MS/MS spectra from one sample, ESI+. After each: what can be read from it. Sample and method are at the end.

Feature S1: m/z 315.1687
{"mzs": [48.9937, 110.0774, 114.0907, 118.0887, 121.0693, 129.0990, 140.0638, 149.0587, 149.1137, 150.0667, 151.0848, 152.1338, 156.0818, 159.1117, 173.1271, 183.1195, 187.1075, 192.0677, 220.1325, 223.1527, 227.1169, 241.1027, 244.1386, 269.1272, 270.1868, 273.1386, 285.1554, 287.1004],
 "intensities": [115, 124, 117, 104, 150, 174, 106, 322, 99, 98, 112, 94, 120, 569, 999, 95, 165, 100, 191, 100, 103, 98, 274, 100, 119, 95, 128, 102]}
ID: Losses from the precursor: C2H6O to 269.1272. It comes off at 152 s.

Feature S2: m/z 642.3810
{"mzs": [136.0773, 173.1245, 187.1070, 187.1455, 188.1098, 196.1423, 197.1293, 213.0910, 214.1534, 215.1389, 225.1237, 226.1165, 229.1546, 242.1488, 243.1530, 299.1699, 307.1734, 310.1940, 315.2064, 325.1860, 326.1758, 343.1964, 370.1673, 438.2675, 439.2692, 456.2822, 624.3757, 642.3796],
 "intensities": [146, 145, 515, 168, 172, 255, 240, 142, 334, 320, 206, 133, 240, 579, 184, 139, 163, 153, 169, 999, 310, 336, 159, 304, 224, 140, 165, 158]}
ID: Main product ions: 326.1758 C20H24NO3+, 229.1546 C11H21N2O3+, 225.1237 C11H17N2O3+, 215.1389 C10H19N2O3+, 197.1293 C10H17N2O2+, 187.1070 C8H15N2O3+. Likely formula C29H51N7O9 ([M+H]+, ion C29H52N7O9+). It comes off at 240 s.

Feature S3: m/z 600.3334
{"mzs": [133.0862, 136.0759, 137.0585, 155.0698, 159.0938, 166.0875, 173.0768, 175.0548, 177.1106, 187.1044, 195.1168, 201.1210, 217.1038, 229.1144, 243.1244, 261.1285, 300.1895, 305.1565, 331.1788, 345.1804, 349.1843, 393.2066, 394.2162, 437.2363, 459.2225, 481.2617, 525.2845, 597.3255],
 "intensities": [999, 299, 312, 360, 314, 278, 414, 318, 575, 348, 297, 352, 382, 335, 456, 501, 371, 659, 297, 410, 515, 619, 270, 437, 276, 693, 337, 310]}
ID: By mass alone: 166.0875 C9H12NO2+. It comes off at 288 s.

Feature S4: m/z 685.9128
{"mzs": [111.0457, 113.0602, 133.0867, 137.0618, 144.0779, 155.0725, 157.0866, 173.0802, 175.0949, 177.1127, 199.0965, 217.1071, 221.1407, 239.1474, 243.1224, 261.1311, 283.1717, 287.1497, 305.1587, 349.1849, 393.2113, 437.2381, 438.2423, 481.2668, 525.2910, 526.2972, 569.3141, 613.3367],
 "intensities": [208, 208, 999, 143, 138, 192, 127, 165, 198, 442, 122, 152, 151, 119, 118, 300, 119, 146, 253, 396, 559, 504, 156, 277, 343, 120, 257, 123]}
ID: By mass alone: 157.0866 C8H13O3+, 133.0867 C6H13O3+. Often a marker: 133.0867 (polyethylene glycol unit); isomers are possible. It comes off at 301 s.

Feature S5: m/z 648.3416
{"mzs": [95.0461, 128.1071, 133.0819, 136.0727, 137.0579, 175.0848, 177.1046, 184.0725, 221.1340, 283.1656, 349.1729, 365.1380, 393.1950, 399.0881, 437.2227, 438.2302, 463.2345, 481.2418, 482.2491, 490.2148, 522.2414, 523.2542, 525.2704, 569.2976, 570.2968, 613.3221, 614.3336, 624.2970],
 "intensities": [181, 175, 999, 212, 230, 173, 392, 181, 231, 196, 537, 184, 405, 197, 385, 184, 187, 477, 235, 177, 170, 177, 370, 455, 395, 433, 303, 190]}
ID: Losses from the precursor: C6H6 to 570.2968. It comes off at 333 s.

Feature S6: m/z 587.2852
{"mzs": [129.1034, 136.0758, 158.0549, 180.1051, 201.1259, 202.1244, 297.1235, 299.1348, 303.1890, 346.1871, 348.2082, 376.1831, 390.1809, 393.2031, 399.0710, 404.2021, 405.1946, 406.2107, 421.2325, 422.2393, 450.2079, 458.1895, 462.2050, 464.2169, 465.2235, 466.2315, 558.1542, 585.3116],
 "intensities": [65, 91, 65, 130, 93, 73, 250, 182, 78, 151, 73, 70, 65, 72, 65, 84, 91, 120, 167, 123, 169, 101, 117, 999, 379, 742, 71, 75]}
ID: Likely formula C33H38N4O6 ([M+H]+, ion C33H39N4O6+). Class: Tetrapyrroles and derivatives. It comes off at 370 s.
Structure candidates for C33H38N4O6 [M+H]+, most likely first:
  C=CC1=C(C)C(Cc2[nH]c(C=c3[nH]c(=CC4=NC(=O)C(C)C4=CC)c(C)c3CCC(=O)O)c(CCC(=O)O)c2C)NC1=O 35%
  Phycourobilin, C=CC1=C(C)C(CC2=NC(=Cc3[nH]c(CC4NC(=O)C(C)=C4C=C)c(C)c3CCC(=O)O)C(CCC(=O)O)=C2C)NC1=O 6%
  C=CC1=C(C)C(=O)NC1=Cc1[nH]c(Cc2[nH]c(CC3NC(=O)C(C=C)=C3C)c(C)c2CCC(=O)O)c(CCC(=O)O)c1C 5%
  C=CC1=C(C)C(=Cc2[nH]c(Cc3[nH]c(CC4NC(=O)C(C)=C4C=C)c(C)c3CCC(=O)O)c(CCC(=O)O)c2C)NC1=O 4%
  C=CC1=C(C)C(CC2=NC(=Cc3[nH]c(C=C4NC(=O)C(C)C4=CC)c(C)c3CCC(=O)O)C(CCC(=O)O)=C2C)NC1=O 4%
  something else 46%

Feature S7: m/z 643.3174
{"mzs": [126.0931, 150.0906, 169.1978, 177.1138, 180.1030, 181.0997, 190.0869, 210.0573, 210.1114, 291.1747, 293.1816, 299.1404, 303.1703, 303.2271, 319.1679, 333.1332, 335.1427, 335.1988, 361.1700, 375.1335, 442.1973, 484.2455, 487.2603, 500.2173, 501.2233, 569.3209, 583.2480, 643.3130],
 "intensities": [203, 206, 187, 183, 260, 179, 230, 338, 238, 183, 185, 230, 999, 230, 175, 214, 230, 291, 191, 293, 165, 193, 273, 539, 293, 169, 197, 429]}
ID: Losses from the precursor: C2H2O3 to 569.3209. It comes off at 387 s.

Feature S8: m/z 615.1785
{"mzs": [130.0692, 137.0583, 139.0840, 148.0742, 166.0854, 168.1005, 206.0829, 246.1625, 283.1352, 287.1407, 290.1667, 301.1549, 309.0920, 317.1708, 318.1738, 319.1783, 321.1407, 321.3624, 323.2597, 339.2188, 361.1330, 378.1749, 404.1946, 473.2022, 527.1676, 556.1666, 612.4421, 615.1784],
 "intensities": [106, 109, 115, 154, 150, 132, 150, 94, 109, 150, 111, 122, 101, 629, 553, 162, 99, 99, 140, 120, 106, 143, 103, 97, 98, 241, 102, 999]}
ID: Tentative formulas, best first: C27H32N2NaO13+ (score 0.18, explains 91%). It comes off at 428 s.

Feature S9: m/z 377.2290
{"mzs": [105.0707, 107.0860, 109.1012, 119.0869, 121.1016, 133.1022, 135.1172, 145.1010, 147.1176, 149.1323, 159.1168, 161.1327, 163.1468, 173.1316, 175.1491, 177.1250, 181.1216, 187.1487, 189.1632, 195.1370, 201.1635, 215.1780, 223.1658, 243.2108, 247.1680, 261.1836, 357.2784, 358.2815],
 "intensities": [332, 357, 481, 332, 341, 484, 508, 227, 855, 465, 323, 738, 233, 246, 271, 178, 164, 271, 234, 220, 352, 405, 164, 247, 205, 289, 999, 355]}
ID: Losses from the precursor: C6H10O5 to 215.1780. By mass alone: 161.1327 C12H17+, 147.1176 C11H15+, 135.1172 C10H15+, 133.1022 C10H13+, 109.1012 C8H13+. It comes off at 465 s.

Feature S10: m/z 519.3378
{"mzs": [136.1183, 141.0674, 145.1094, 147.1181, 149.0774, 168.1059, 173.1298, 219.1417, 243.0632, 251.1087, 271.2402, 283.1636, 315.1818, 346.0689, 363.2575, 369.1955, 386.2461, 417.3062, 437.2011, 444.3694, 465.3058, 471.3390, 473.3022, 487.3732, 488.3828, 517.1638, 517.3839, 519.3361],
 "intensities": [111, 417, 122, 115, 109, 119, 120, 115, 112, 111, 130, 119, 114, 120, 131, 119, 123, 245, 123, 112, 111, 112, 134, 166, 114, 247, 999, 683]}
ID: Losses from the precursor: 3 H2O to 465.3058. By mass alone: 147.1181 C11H15+. It comes off at 493 s.

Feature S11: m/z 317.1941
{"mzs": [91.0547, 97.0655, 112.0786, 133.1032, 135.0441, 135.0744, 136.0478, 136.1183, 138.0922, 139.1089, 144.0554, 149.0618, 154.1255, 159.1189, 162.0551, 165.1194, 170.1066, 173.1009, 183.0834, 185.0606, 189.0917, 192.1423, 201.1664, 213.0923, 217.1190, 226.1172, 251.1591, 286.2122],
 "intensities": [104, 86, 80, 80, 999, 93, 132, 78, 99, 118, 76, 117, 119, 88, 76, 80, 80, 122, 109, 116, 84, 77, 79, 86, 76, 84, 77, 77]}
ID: By mass alone: 138.0922 C8H12NO+, 97.0655 C6H9O+, 91.0547 C7H7+. It comes off at 524 s.

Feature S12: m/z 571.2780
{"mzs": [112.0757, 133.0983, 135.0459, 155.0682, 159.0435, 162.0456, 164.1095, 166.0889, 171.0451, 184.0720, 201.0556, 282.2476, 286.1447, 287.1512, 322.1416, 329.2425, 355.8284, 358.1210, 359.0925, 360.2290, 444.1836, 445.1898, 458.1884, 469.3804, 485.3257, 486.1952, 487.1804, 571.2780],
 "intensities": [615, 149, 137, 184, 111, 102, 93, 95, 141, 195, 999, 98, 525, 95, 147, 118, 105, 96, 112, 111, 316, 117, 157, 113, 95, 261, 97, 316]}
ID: Best ion formula, uncertain: C34H39N2O6+. Class: Benzodioxoles. It comes off at 534 s.

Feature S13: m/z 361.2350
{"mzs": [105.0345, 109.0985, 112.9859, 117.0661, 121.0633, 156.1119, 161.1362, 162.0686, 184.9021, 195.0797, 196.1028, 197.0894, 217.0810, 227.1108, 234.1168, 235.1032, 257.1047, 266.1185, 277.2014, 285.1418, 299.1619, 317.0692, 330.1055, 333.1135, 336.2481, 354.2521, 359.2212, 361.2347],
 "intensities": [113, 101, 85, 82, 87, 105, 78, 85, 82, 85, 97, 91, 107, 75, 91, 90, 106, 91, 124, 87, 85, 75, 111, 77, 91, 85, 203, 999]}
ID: The ion is C20H34NaO4+. This ion alone may not settle the call. It comes off at 561 s.

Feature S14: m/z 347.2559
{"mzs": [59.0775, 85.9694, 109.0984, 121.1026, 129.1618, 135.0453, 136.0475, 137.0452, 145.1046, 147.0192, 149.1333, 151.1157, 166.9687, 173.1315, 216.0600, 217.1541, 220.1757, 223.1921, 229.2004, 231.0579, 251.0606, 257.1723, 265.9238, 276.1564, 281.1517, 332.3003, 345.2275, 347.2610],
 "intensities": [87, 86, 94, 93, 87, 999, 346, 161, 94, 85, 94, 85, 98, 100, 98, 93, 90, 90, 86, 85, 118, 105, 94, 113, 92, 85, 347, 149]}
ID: By mass alone: 149.1333 C11H17+. It comes off at 595 s.

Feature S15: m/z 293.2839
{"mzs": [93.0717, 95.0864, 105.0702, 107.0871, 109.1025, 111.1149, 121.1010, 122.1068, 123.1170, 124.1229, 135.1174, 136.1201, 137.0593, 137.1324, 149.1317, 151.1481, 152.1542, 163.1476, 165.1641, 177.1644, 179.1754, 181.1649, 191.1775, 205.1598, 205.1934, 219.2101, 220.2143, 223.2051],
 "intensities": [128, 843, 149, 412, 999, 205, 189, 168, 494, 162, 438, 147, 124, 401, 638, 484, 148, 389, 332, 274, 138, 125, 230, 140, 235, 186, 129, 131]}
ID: Fragments: 149.1317 C11H17+, 123.1170 C9H15+, 95.0864 C7H11+. The ion is C20H37O+. It comes off at 610 s.

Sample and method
Sample origin: Homo sapiens
MS platform: maXis
Study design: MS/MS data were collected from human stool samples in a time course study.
Material: stool
Method: maXis instrument, MS/MS
Title: Human Stool Study from Human Stool
